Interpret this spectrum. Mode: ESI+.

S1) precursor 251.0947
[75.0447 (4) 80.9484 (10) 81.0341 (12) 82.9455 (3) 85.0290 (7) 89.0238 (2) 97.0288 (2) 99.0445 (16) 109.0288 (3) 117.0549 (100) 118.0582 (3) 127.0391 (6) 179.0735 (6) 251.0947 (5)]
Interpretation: Candidate ion formulas, none certain: C10H19O5S+ (82% of fragment height). Top candidate: [M+H]+ of C10H18O5S. Under C10H19O5S+: assigned ions: 179.0735 C7H15O3S+, 127.0391 C6H7O3+, 117.0549 C5H9O3+, 99.0445 C5H7O2+, 85.0290 C4H5O2+, 81.0341 C5H5O+. RT = 0.6 min

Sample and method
Source given for the study: environmental samples
MS platform: Q Exactive
Sample: material: seawater dissolved organic matter; method: IODA acquisition, positive mode
Project: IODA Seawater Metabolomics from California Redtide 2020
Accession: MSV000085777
